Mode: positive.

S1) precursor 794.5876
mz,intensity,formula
184.0812,13,C5H14NO6+
408.9924,10,
422.8212,18,
510.3633,34,
524.2979,11,C24H47NO9P+
577.5414,100,
609.6776,7,
652.3956,10,
653.5856,38,
654.6368,10,C41H84NO4+
655.8710,9,
737.1343,10,
Best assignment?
Best ion formula, uncertain: C42H85NO10P+. This scan alone may not settle the call. tR 49.0 min.

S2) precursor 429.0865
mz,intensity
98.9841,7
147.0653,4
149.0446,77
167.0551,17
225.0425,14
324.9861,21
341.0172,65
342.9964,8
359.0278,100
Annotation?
Reads as siloxane background ion. tR 49.7 min.

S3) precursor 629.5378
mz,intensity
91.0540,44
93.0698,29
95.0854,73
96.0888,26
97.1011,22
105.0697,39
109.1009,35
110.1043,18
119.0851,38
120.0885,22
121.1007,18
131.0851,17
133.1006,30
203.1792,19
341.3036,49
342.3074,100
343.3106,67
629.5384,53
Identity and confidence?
Best ion formula, uncertain: C41H71O4+. Class: Glycerolipids. What was isolated is the M+2 isotope of that ion. tR 49.5 min.

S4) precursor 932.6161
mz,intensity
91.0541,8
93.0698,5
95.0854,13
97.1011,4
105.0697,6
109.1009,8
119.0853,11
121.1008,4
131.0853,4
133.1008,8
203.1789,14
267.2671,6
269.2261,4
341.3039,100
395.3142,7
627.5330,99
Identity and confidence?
By mass alone: 133.1008 C10H13+, 119.0853 C9H11+, 109.1009 C8H13+, 105.0697 C8H9+, 95.0854 C7H11+, 91.0541 C7H7+. Formula: undetermined. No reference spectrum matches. tR 49.5 min.

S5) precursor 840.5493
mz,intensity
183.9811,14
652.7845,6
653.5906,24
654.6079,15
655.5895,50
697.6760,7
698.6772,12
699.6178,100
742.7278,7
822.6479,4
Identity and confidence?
Best ion formula, uncertain: C49H79NO8P+. This scan alone may not settle the call. Much of the strong signal is not assigned to this ion. tR 49.3 min.

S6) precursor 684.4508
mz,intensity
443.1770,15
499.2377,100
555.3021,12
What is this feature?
Reads as siloxane background ion. This scan alone may not settle the call. tR 48.7 min.

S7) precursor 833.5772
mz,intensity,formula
184.0729,100,C5H15NO4P+
185.0765,12,
651.5310,10,
What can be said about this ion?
A weak lead: PE 42:8, C47H78NO8P, [M+NH4]+. This scan alone may not settle the call. tR 49.1 min.

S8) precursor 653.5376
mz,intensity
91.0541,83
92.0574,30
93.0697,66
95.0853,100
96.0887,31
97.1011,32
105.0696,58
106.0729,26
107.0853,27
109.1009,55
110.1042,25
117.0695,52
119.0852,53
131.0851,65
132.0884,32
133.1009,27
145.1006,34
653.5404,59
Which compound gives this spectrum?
By mass alone: 145.1006 C11H13+, 133.1009 C10H13+, 131.0851 C10H11+, 119.0852 C9H11+, 117.0695 C9H9+, 109.1009 C8H13+, 107.0853 C8H11+, 105.0696 C8H9+, 97.1011 C7H13+, 95.0853 C7H11+, 93.0697 C7H9+, 91.0541 C7H7+. Formula: undetermined. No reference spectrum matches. tR 49.0 min.

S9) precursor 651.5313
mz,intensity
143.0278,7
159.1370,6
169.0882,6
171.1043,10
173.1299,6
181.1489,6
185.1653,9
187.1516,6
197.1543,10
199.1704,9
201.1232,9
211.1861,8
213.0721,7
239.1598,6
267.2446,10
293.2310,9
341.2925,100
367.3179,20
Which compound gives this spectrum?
Ion formula C43H71O4+; adduct and structure open. This scan alone may not settle the call. Much of the strong signal is not assigned to this ion. tR 49.7 min.

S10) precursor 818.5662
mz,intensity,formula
183.9908,100,C7H5O4P+•
236.0770,6,
398.4582,14,
490.4513,6,
496.4506,4,C34H58NO+
632.3322,5,
681.7195,5,
710.4075,5,
720.6467,10,
Best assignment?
Best ion formula, uncertain: C47H81NO8P+. This scan alone may not settle the call. tR 49.1 min.

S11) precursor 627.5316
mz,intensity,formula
91.0541,25,C7H7+
93.0698,13,C7H9+
95.0854,45,C7H11+
97.1010,14,C7H13+
105.0697,22,C8H9+
107.0855,10,C8H11+
109.1010,26,C8H13+
117.0697,10,C9H9+
119.0853,29,C9H11+
121.1009,10,C9H13+
123.1166,13,C9H15+
131.0852,11,C10H11+
133.1009,22,C10H13+
147.1167,9,C11H15+
203.1788,21,C15H23+
341.3041,100,C21H41O3+
395.3151,10,C24H43O4+
627.5335,35,C41H71O4+ (precursor)
Best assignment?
Best ion formula, uncertain: C41H71O4+. tR 49.4 min.

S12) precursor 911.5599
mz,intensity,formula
341.3578,13,
367.2440,15,
651.5436,100,C40H76O4P+
669.5831,7,C44H77O4+
Annotation?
C49H84O13P+; most likely C49H83O13P as [M+H]+. No structure assigned. Class: Glycerophospholipids. This scan alone may not settle the call. tR 48.7 min.

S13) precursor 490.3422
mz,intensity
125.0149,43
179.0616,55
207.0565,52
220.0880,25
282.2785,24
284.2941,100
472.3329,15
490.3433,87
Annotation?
Precursor loses H2O to 472.3329. Ranked ion formulas (unconfirmed): C29H49NO3P+ (96% of fragment height). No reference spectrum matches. tR 49.1 min.

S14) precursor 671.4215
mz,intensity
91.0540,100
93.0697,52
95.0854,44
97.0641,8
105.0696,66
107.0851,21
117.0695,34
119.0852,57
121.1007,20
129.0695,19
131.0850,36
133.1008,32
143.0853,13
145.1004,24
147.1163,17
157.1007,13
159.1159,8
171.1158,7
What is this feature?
By mass alone: 171.1158 C13H15+, 159.1159 C12H15+, 157.1007 C12H13+, 147.1163 C11H15+, 145.1004 C11H13+, 143.0853 C11H11+, 133.1008 C10H13+, 131.0850 C10H11+, 129.0695 C10H9+, 121.1007 C9H13+, 119.0852 C9H11+, 117.0695 C9H9+, 107.0851 C8H11+, 105.0696 C8H9+, 95.0854 C7H11+, 93.0697 C7H9+, 91.0540 C7H7+. Ranked ion formulas (unconfirmed): C50H55O+ (100% of fragment height). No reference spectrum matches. tR 48.9 min.

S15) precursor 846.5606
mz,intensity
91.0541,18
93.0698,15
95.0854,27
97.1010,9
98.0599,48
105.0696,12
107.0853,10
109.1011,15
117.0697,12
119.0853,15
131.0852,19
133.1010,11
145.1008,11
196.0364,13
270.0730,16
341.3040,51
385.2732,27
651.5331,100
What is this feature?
By mass alone: 145.1008 C11H13+, 133.1010 C10H13+, 131.0852 C10H11+, 119.0853 C9H11+, 117.0697 C9H9+, 109.1011 C8H13+, 107.0853 C8H11+, 105.0696 C8H9+, 98.0599 C5H8NO+, 97.1010 C7H13+, 95.0854 C7H11+, 93.0698 C7H9+, 91.0541 C7H7+. Formula: undetermined. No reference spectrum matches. tR 48.8 min.

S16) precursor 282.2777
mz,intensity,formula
95.0854,11,C7H11+
97.1010,17,C7H13+
100.0755,8,C5H10NO+
109.1009,10,C8H13+
111.0802,6,C7H11O+
111.1166,12,C8H15+
114.0911,13,C6H12NO+
121.1009,8,C9H13+
123.1166,6,C9H15+
125.0958,6,C8H13O+
128.1066,10,C7H14NO+
135.1165,14,C10H15+
142.1222,7,C8H16NO+
149.1321,11,C11H17+
163.1476,8,
247.2413,38,C18H31+ (loss of H2O + NH3)
265.2519,32,C18H33O+ (loss of NH3)
282.2785,100,C18H36NO+ (precursor)
What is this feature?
A weak lead: FA 18:1 amide, C18H35NO, [M+H]+. tR 48.9 min.

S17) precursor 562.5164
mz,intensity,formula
93.0697,22,C7H9+
95.0854,100,C7H11+
97.1010,41,C7H13+
107.0854,29,C8H11+
109.1010,80,C8H13+
114.0911,23,C6H12NO+
119.0853,29,C9H11+
121.1009,44,C9H13+
123.1166,47,C9H15+
133.1008,46,C10H13+
135.1165,32,C10H15+
147.1165,41,C11H15+
149.1321,28,C11H17+
161.1320,33,C12H17+
163.1477,25,C12H19+
175.1476,26,C13H19+
245.2257,60,C18H29+
263.2364,51,C18H31O+
What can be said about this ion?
Best ion formula, uncertain: C36H68NO3+. This scan alone may not settle the call. tR 49.3 min.

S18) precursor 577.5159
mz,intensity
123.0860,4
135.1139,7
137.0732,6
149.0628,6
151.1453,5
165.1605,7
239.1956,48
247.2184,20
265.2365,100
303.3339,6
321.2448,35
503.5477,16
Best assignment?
Ion formula C37H69O4+; adduct and structure open. This scan alone may not settle the call. tR 49.3 min.

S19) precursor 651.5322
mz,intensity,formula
155.0275,7,
159.1119,9,
169.0531,11,
171.0853,8,
181.0698,9,
183.0990,14,
185.0952,7,C13H13O+
199.2339,9,
201.1663,10,
225.1524,9,
227.2718,8,
237.1418,7,
267.2351,12,
293.2594,9,
325.3273,8,
341.2686,100,C20H37O4+
367.2569,29,
651.5303,50,C43H71O4+ (precursor)
Annotation?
C43H71O4+; most likely C43H72O5 as [M+H-H2O]+. No structure assigned. Class: Glycerolipids. This scan alone may not settle the call. tR 48.6 min.

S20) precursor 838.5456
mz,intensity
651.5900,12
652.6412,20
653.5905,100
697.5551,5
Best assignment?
Best ion formula, uncertain: C46H79NO10P+. What was isolated is the M+2 isotope of that ion. tR 49.6 min.

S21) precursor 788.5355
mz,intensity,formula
91.0541,11,C7H7+
93.0697,10,C7H9+
95.0853,17,C7H11+
105.0696,8,C8H9+
107.0853,9,C8H11+
109.1008,9,C8H13+
117.0694,7,C9H9+
119.0853,11,C9H11+
121.1009,9,C9H13+
131.0851,11,C10H11+
133.1008,9,C10H13+
184.0728,100,
263.2364,8,C18H31O+
311.2361,17,C22H31O+
337.2732,9,C21H37O3+
603.5329,8,
647.5020,83,
690.5444,15,C38H77NO7P+ (loss of C2H3NaO3)
What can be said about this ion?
Best ion formula, uncertain: C40H80NNaO10P+. Another ion of the same compound would help confirm this. tR 49.3 min.

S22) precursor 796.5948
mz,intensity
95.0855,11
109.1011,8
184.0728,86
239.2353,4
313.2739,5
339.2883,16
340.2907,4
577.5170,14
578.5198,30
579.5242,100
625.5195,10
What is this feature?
By mass alone: 109.1011 C8H13+, 95.0855 C7H11+. Formula: undetermined. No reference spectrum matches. tR 49.2 min.

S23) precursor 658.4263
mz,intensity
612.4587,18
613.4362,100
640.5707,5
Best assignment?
Ranked ion formulas (unconfirmed): C31H65NO11P+ (48% of fragment height). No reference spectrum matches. tR 48.7 min.

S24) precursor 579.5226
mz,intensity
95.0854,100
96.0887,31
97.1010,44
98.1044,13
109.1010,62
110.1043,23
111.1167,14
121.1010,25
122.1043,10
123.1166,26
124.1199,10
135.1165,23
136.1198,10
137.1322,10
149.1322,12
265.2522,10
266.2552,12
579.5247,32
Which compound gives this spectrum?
By mass alone: 149.1322 C11H17+, 137.1322 C10H17+, 135.1165 C10H15+, 123.1166 C9H15+, 121.1010 C9H13+, 111.1167 C8H15+, 109.1010 C8H13+, 97.1010 C7H13+, 95.0854 C7H11+. Formula: undetermined. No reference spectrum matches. tR 49.2 min.

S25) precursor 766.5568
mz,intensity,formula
91.0540,13,C7H7+
93.0696,11,C7H9+
95.0853,13,C7H11+
97.1010,7,C7H13+
105.0697,11,C8H9+
107.0853,8,C8H11+
117.0696,9,C9H9+
119.0852,13,C9H11+
121.1008,9,C9H13+
131.0852,15,C10H11+
133.1008,9,C10H13+
145.1004,8,C11H13+
173.1315,7,C13H17+
184.0728,100,C5H15NO4P+
185.0766,8,
201.1628,7,C15H21+
341.3039,30,C21H41O3+
625.5186,17,
Identity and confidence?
Best ion formula, uncertain: C40H81NO10P+. This scan alone may not settle the call. tR 48.9 min.

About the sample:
Source: Mus musculus
Acquired on: LTQ Orbitrap Velos
Method: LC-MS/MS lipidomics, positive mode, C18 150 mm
Treatment: West Nile virus E218A mutant
Strain: C57BL/6J
Extract: MPLEx chloroform/methanol, lipid phase
Time: 6 days
Material: brain cortex
Project: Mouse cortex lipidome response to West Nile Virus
Keywords: omics, lipidomics, WNV
